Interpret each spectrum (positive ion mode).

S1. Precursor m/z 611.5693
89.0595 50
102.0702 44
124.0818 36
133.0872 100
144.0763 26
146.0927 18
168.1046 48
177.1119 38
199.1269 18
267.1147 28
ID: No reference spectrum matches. No formula scored well. Fragments with one fitting formula: 146.0927 C5H12N3O2+, 144.0763 C5H10N3O2+, 89.0595 C4H9O2+. Possible markers: 89.0595 (polyethylene glycol unit). Retention time: 268 s.

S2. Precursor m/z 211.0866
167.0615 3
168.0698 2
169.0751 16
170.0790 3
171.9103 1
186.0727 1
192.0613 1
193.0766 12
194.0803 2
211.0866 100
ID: Tentative composition C13H11N2O+. This spectrum alone may not be enough to confirm it. Retention time: 271 s.
Structure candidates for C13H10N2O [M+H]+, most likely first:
18% 1-acetyl beta carboline, CC(=O)c1nccc2c1[nH]c1ccccc12
82% something else
Peak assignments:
169.0751 = C11H9N2+
193.0766 = C13H9N2+
211.0866 = precursor

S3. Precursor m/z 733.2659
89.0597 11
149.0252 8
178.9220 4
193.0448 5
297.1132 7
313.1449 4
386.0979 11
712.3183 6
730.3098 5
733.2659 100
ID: Tentative composition C34H46NaO16+. A better scan would help confirm this. Retention time: 277 s.

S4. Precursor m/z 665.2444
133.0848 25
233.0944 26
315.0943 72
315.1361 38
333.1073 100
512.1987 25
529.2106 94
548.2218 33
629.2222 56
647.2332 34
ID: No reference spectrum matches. No formula scored well. Precursor loses H2O to 647.2332, 2 H2O to 629.2222. Retention time: 294 s.

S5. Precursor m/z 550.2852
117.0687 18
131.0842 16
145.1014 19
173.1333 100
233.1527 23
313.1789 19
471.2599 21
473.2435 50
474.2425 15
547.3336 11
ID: Tentative composition C25H44NO12+. A better scan would help confirm this. Retention time: 315 s.
Peak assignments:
145.1014 = C11H13+
173.1333 = C13H17+
233.1527 = C15H21O2+
471.2599 = C24H39O9+

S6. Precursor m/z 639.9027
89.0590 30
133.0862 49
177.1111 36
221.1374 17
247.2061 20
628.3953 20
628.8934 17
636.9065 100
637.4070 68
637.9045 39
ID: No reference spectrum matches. No formula scored well. Retention time: 382 s.

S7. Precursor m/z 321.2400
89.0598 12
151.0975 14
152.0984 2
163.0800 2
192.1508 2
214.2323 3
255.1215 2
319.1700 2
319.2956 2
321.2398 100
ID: Tentative composition C18H34NaO3+. A better scan would help confirm this. Retention time: 406 s.

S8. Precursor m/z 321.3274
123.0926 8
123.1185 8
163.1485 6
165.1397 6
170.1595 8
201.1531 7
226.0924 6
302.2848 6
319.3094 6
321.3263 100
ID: Tentative composition C21H41N2+. A better scan would help confirm this. Retention time: 432 s.

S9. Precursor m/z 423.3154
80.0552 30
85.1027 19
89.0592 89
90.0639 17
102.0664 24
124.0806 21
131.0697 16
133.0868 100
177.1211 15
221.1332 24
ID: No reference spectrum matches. No formula scored well. Fragments with one fitting formula: 102.0664 C3H8N3O+. Retention time: 450 s.

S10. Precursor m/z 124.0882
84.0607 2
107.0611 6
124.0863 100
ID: Tentative composition C6H10N3+. Retention time: 479 s.
Peak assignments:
107.0611 = C6H7N2+
124.0863 = precursor

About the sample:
Organism: Homo sapiens
Instrument: maXis
Study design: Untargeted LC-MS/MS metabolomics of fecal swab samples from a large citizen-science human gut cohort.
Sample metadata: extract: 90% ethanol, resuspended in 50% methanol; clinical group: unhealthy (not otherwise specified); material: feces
Dataset: AmericanGut3K dataset
